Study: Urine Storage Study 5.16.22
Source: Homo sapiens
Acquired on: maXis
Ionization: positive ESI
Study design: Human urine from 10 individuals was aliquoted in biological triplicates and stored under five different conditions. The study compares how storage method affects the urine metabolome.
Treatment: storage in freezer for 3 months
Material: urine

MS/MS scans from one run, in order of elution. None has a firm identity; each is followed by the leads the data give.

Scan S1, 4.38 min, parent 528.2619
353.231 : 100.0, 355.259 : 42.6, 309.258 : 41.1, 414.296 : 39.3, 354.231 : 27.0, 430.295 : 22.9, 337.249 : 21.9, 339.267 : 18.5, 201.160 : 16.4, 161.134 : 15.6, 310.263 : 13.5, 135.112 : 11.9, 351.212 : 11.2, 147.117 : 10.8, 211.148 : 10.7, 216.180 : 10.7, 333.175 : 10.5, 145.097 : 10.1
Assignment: Likely formula C26H41NO8S ([M+H]+, ion C26H42NO8S+). This scan alone may not settle the call. Confidence 0.78.
Annotated peaks: 147.117 = C8H19S+; 161.134 = C9H21S+; 201.160 = C15H21+; 211.148 = C13H23S+; 309.258 = C20H37S+; 337.249 = C24H33O+; 355.259 = C24H35O2+

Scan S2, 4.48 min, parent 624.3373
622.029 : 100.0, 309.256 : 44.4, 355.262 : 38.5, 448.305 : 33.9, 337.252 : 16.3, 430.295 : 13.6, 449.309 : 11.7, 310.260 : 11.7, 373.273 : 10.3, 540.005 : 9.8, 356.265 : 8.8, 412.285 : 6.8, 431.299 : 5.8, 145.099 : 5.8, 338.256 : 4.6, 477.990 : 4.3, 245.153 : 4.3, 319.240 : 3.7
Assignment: Likely formula C32H49NO11 ([M+H]+, ion C32H50NO11+). Confidence 0.80.
Annotated peaks: 145.099 = C11H13+; 245.153 = C16H21O2+; 309.256 = C23H33+; 355.262 = C24H35O2+; 373.273 = C24H37O3+; 412.285 = C19H42NO8+; 430.295 = C26H40NO4+; 448.305 = C26H42NO5+
Structure candidates for C32H49NO11 [M+H]+, most likely first: CC(CCC(=O)NCC(=O)O)C1CCC2C3CCC4CC(OC(=O)C(O)C(O)C(O)C(O)C=O)CCC4(C)C3CC(=O)C12C (in silico), p=0.15; none of these, p=0.85

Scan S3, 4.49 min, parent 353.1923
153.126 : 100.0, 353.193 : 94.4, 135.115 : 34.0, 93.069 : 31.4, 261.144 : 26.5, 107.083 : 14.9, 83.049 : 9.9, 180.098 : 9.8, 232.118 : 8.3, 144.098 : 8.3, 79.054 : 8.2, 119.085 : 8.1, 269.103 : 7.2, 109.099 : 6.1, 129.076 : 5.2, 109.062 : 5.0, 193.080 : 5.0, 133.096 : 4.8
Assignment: By mass alone: 119.085 C9H11+, 93.069 C7H9+, 79.054 C6H7+.
